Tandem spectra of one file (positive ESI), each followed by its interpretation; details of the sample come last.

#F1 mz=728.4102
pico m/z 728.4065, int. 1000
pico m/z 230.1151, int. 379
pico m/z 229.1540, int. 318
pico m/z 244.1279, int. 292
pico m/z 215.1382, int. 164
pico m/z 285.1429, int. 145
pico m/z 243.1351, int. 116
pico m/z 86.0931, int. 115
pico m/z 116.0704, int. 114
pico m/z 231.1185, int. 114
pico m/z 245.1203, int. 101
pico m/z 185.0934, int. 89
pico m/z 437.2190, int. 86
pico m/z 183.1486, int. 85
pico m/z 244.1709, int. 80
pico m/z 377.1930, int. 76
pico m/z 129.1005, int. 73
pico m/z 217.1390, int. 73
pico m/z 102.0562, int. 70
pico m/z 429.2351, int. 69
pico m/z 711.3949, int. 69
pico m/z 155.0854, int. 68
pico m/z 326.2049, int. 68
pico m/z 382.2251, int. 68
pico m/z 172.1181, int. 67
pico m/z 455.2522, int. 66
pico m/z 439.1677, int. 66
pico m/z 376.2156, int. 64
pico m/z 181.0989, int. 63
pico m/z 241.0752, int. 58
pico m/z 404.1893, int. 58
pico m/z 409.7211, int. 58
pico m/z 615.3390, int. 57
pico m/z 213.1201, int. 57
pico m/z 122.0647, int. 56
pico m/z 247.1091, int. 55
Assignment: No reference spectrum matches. No confident formula. Small ions: 116.0704 C5H10NO2+, 102.0562 C4H8NO2+. Retention time: 3.6 min.

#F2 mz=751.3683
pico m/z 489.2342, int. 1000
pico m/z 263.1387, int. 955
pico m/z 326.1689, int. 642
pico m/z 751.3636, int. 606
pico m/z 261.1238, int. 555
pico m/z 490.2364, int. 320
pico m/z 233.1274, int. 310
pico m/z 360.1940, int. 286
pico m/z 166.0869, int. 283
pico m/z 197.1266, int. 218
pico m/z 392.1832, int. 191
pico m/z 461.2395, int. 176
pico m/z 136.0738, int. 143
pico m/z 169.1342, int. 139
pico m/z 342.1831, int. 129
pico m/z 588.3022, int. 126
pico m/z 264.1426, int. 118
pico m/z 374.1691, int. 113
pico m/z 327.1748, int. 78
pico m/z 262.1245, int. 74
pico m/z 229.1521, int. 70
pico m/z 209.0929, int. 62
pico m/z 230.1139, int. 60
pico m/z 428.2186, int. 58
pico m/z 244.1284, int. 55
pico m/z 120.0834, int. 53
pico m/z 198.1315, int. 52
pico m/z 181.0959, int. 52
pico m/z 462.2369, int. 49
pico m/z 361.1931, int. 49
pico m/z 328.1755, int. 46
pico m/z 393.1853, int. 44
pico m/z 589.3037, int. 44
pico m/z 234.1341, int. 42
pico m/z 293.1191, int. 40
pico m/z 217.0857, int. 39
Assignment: Likely CC(C)C(NC(=O)C1CCCN1C(=O)C(N)Cc1ccc(O)cc1)C(=O)NC(CCC(=O)O)C(=O)N1CCCC1C(=O)NC(Cc1ccccc1)C(=O)O or a close isomer (C38H50N6O10, [M+H]+). Retention time: 3.6 min.
Assigned peaks: 166.0869 C9H12NO2+; 169.1342 C9H17N2O+; 209.0929 C10H13N2O3+; 229.1521 C11H21N2O3+; 230.1139 C9H16N3O4+; 233.1274 C13H17N2O2+; 244.1284 C10H18N3O4+; 261.1238 C14H17N2O3+; 263.1387 C14H19N2O3+; 751.3636 precursor
Chance of each structure for C38H50N6O10 [M+H]+: 0.77 CC(C)C(NC(=O)C1CCCN1C(=O)C(N)Cc1ccc(O)cc1)C(=O)NC(CCC(=O)O)C(=O)N1CCCC1C(=O)NC(Cc1ccccc1)C(=O)O; 0.23 other

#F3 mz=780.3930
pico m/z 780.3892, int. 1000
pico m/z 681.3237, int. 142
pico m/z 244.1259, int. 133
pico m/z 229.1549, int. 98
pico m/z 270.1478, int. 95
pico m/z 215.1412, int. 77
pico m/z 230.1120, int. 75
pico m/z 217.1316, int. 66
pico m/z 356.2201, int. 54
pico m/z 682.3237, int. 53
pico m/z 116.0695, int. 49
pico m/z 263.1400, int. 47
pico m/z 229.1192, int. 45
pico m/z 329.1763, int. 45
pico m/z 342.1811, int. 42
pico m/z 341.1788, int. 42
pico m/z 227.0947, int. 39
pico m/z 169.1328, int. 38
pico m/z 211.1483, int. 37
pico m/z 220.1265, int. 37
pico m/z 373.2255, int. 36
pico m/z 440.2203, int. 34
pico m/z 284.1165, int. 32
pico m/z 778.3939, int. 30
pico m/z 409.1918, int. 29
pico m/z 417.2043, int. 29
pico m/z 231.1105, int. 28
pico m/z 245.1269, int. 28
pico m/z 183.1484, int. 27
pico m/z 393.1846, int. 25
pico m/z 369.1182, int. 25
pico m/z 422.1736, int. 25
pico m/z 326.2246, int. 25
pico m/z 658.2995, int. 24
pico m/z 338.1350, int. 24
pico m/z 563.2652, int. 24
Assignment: C37H55N7NaO10+; most likely C37H55N7O10 as [M+Na]+. No structure assigned. This ion alone may not settle the call. Retention time: 3.7 min.
Assigned peaks: 211.1483 C16H19+; 220.1265 C7H15N7Na+; 227.0947 C12H11N4O+; 780.3892 precursor

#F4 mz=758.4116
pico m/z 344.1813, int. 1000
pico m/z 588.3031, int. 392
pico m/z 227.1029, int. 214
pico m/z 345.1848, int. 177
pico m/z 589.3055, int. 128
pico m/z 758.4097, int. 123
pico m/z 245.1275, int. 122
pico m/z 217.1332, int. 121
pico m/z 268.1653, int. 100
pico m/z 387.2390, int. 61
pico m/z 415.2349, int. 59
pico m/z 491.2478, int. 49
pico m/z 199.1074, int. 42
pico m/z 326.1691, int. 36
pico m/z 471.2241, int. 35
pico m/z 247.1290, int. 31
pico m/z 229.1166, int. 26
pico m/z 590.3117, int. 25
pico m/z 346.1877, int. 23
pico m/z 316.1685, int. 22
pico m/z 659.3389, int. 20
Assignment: C37H56N7O10+; most likely C37H55N7O10 as [M+H]+. No structure assigned. Retention time: 3.6 min.
Assigned peaks: 199.1074 C9H15N2O3+; 217.1332 C13H17N2O+; 245.1275 C14H17N2O2+; 268.1653 C13H22N3O3+; 758.4097 precursor
Chance of each structure for C37H55N7O10 [M+H]+: 0.22 CC(NC(=O)C(N)C(C)C)C(=O)N1CCCC1C(=O)NC(Cc1ccccc1)C(=O)N1CCCC1C(=O)NC(CCC(=O)O)C(=O)NC(C(=O)O)C(C)C (in silico); 0.78 other

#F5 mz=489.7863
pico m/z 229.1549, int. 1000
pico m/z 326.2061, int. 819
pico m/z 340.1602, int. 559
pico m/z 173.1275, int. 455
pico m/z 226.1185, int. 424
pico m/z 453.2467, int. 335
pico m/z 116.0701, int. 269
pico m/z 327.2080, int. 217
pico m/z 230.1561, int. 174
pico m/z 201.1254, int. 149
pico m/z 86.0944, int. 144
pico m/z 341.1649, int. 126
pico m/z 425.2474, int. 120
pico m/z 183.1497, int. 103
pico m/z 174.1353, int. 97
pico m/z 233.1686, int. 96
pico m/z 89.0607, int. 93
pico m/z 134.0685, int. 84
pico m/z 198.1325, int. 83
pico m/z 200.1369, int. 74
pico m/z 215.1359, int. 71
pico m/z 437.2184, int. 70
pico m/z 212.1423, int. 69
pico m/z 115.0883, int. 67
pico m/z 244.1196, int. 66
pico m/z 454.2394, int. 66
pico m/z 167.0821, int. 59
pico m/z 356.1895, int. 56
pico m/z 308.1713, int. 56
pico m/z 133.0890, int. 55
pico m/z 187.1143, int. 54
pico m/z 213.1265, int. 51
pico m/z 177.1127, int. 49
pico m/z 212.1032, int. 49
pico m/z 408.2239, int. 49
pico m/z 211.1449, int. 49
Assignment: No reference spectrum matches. No confident formula. Small ions: 116.0701 C5H10NO2+, 115.0883 C5H11N2O+, 89.0607 C4H9O2+. Retention time: 3.7 min.

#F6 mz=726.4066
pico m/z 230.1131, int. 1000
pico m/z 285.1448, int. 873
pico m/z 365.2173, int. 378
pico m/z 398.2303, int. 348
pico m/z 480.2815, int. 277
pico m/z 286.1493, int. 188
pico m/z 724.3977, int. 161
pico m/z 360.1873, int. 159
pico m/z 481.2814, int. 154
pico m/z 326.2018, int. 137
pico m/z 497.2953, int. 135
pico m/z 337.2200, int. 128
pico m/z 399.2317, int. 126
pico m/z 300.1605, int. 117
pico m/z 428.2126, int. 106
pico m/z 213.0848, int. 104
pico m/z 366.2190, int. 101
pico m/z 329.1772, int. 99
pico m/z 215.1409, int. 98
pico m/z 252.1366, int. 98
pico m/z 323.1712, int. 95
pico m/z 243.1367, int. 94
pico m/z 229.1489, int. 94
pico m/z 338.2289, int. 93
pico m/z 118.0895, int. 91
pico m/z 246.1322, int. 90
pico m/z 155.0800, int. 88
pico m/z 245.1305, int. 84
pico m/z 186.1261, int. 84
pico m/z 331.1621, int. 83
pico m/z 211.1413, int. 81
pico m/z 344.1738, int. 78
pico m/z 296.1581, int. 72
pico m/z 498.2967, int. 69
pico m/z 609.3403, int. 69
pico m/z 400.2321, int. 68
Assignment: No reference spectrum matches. Tentative formulas, best first: C37H60NO13+ (score 0.15, explains 100%). Retention time: 3.7 min.

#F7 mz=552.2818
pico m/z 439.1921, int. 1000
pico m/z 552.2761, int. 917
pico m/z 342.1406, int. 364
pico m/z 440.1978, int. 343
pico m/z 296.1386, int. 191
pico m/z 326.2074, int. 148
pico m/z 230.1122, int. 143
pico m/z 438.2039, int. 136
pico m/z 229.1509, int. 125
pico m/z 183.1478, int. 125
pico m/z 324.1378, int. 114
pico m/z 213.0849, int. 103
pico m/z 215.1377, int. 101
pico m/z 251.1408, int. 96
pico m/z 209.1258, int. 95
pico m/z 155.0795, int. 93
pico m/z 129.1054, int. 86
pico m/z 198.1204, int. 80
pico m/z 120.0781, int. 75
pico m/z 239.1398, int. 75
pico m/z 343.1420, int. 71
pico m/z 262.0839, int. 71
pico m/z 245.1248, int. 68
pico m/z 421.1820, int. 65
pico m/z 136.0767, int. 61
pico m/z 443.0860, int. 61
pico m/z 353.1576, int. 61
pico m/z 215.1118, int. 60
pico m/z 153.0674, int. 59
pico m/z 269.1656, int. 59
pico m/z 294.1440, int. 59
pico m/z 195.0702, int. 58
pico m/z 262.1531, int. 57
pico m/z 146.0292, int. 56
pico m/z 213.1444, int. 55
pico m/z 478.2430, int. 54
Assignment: C27H39N5NaO6+; most likely C27H39N5O6 as [M+Na]+. No structure assigned. This scan alone may not settle the call. Retention time: 3.7 min.
Assigned peaks: 136.0767 C8H10NO+; 155.0795 C5H12N2NaO2+; 195.0702 C4H11N4O5+; 229.1509 C9H22N2NaO3+; 324.1378 C18H18N3O3+; 421.1820 C21H26N4NaO4+; 439.1921 C21H28N4NaO5+; 552.2761 precursor
Chance of each structure for C27H39N5O6 [M+Na]+: 0.39 CCC(C)C(NC(=O)C1CCCN1C(=O)C(Cc1ccccc1)NC(=O)C1CCCN1C(=O)CN)C(=O)O; 0.09 CC(C)CC(NC(=O)C1CCCN1C(=O)C(Cc1ccccc1)NC(=O)C1CCCN1C(=O)CN)C(=O)O; 0.52 other

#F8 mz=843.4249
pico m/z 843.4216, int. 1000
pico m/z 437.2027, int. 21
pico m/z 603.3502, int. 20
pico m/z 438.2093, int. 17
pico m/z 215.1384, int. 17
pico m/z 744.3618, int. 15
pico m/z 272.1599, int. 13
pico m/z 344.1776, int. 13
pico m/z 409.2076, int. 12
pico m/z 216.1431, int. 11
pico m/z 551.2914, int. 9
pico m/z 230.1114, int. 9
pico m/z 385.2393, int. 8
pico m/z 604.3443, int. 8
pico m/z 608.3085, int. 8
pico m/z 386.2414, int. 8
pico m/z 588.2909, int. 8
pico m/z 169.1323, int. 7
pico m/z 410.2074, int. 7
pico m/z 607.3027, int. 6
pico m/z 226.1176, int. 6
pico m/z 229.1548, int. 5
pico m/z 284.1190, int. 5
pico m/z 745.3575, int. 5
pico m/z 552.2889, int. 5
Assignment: C38H60N8NaO12+; most likely C38H60N8O12 as [M+Na]+. No structure assigned. This ion alone may not settle the call. Retention time: 3.7 min.

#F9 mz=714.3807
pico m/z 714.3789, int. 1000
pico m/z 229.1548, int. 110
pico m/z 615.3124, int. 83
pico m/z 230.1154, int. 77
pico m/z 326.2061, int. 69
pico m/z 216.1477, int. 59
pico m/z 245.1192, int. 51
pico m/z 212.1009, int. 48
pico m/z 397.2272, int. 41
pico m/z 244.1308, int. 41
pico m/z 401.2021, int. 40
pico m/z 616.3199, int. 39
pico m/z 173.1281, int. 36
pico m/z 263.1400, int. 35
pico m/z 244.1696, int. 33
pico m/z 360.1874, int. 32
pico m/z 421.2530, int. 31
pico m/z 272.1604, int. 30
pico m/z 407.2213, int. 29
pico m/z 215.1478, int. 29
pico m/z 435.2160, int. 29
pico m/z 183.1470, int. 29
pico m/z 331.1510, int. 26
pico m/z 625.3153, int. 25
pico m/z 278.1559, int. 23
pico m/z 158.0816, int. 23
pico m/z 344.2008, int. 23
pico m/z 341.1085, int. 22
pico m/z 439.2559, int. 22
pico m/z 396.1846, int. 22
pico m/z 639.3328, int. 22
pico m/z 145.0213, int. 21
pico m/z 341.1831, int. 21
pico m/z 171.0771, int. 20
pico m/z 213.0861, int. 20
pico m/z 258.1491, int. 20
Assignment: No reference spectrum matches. No confident formula. Retention time: 3.7 min.

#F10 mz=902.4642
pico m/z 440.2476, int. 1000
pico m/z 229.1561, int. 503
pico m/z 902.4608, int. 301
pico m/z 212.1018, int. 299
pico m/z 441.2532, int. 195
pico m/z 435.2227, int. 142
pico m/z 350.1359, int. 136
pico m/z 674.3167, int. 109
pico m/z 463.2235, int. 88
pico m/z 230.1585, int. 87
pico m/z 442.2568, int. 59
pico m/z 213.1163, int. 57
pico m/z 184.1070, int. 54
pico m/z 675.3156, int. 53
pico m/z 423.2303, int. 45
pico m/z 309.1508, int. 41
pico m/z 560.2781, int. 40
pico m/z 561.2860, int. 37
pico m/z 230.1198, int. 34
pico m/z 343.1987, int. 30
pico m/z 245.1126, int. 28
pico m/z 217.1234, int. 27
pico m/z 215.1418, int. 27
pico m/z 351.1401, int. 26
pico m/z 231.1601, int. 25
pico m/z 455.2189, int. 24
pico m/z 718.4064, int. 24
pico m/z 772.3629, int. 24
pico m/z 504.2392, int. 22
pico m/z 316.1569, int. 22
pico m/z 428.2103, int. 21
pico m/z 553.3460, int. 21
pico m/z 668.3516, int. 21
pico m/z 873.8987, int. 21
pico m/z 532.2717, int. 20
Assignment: Tentatively CCC(C)C(NC(=O)C1CCCN1C(=O)C(CC(N)=O)NC(=O)C1CCCN1C(=O)C(NC(=O)C(CC(=O)O)NC(=O)C(CO)NC(=O)C(N)Cc1ccccc1)C(C)CC)C(=O)O or a related isomer (C42H63N9O13, [M+H]+). Retention time: 3.6 min.
Chance of each structure for C42H63N9O13 [M+H]+: 0.28 CCC(C)C(NC(=O)C1CCCN1C(=O)C(CC(N)=O)NC(=O)C1CCCN1C(=O)C(NC(=O)C(CC(=O)O)NC(=O)C(CO)NC(=O)C(N)Cc1ccccc1)C(C)CC)C(=O)O; 0.72 other

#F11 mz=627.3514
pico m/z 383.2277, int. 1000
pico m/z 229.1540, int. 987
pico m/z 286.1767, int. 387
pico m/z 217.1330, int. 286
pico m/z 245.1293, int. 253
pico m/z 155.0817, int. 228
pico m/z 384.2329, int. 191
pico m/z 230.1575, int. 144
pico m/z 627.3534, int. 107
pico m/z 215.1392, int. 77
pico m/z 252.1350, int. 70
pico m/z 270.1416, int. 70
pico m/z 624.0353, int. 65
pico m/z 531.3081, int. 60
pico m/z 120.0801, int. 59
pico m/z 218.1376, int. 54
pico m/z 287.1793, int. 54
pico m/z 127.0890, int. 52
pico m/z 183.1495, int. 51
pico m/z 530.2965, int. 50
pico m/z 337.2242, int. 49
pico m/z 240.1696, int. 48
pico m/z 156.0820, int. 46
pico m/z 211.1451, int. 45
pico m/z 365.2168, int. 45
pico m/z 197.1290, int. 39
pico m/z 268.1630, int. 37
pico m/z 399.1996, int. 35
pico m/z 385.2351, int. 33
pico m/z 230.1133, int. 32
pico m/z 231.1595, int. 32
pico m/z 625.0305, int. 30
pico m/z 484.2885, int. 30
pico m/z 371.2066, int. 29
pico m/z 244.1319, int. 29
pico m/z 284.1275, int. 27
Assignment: Likely Isoleucine, L-prolyl-phenylalanyl-prolylglycyl-prolyl-, CCC(C)C(NC(=O)C1CCCN1C(=O)CNC(=O)C1CCCN1C(=O)C(Cc1ccccc1)NC(=O)C1CCCN1)C(=O)O or a close isomer (C32H46N6O7, [M+H]+). Retention time: 3.6 min.
Assigned peaks: 120.0801 C8H10N+; 155.0817 C7H11N2O2+; 156.0820 C11H10N+; 183.1495 C10H19N2O+; 211.1451 C11H19N2O2+; 215.1392 C10H19N2O3+; 217.1330 C13H17N2O+; 229.1540 C11H21N2O3+; 240.1696 C12H22N3O2+; 245.1293 C14H17N2O2+; 252.1350 C12H18N3O3+; 530.2965 C27H40N5O6+ (C5H7NO lost); 627.3534 precursor
Chance of each structure for C32H46N6O7 [M+H]+: 0.70 Isoleucine, L-prolyl-phenylalanyl-prolylglycyl-prolyl-, CCC(C)C(NC(=O)C1CCCN1C(=O)CNC(=O)C1CCCN1C(=O)C(Cc1ccccc1)NC(=O)C1CCCN1)C(=O)O; 0.03 CC(C)CC(NC(=O)C1CCCN1C(=O)CNC(=O)C1CCCN1C(=O)C(Cc1ccccc1)NC(=O)C1CCCN1)C(=O)O (in silico); 0.27 other

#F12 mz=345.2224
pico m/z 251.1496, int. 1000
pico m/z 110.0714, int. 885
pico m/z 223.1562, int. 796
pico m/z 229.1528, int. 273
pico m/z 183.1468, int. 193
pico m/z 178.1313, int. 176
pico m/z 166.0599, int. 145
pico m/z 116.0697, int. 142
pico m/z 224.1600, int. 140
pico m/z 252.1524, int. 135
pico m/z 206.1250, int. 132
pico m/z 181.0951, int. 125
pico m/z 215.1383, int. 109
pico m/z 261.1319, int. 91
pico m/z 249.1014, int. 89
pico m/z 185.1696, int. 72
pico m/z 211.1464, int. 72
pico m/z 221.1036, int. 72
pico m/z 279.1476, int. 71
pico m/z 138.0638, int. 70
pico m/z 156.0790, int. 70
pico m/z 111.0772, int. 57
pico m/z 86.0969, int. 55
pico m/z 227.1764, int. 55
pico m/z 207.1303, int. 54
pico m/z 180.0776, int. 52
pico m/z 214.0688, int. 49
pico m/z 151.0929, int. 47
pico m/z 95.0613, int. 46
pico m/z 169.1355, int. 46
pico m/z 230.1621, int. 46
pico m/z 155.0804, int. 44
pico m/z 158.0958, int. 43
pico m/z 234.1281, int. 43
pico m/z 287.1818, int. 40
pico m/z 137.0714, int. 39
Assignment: Probably not a sample metabolite as such: magnesium adduct ion, MgC13H34N2O5Na+. Retention time: 3.7 min.

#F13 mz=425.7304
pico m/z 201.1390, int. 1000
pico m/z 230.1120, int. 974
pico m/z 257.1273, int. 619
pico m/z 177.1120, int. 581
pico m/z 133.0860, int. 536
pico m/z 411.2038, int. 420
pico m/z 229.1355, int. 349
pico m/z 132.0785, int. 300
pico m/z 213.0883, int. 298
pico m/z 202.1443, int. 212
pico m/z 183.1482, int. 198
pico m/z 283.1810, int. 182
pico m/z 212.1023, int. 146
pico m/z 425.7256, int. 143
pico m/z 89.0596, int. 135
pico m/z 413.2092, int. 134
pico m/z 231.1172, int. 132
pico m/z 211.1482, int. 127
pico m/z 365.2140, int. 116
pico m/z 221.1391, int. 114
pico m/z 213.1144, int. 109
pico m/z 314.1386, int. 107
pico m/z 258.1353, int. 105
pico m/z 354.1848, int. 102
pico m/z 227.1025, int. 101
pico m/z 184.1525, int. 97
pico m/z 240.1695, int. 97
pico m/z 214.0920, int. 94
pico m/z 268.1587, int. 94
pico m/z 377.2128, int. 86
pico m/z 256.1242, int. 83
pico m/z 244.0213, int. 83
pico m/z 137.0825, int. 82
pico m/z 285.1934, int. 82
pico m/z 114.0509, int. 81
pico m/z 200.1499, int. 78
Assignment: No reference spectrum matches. No confident formula. Small ions: 89.0596 C4H9O2+. Retention time: 3.6 min.

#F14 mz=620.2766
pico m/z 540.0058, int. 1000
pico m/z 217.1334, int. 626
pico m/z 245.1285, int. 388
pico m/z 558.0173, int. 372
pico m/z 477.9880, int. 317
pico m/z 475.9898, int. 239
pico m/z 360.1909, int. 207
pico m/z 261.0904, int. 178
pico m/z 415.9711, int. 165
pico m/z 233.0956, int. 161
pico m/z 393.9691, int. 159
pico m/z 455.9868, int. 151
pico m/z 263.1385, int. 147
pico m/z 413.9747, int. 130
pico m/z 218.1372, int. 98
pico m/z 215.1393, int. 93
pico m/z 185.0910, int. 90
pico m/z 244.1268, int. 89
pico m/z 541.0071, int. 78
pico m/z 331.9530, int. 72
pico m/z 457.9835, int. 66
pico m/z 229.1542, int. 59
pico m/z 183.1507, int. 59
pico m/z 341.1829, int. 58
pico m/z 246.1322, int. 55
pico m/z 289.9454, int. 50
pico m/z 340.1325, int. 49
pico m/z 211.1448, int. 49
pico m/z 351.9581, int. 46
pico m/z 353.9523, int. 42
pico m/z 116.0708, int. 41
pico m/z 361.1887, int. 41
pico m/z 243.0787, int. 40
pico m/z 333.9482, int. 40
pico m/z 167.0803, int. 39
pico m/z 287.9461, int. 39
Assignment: C29H42N5O8S+; most likely C29H41N5O8S as [M+H]+. No structure assigned. Some main peaks are unassigned, so the spectrum may be mixed. Retention time: 3.6 min.

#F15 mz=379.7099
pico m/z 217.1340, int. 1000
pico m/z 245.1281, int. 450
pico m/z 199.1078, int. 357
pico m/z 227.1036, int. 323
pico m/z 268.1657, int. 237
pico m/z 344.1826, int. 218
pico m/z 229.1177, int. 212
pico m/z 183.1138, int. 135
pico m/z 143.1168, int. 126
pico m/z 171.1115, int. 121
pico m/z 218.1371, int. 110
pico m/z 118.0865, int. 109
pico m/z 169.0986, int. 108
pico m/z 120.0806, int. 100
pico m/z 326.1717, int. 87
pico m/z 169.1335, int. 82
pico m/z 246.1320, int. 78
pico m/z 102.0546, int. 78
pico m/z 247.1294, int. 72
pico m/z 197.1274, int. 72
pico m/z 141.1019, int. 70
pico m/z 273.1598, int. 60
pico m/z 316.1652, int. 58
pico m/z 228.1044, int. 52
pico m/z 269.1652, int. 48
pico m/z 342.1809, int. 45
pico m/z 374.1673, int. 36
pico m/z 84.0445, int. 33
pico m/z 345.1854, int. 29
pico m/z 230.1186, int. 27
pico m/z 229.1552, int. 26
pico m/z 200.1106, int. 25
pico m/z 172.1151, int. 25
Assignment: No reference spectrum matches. No confident formula. Small ions: 118.0865 C5H12NO2+, 102.0546 C4H8NO2+. Retention time: 3.7 min.

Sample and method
MS platform: maXis
Setting: bioreactor
Time: 24 h
Treatment: Cholic acid
Dataset: Bile Acid Bioreactor Samples
Keywords: Bile Acids
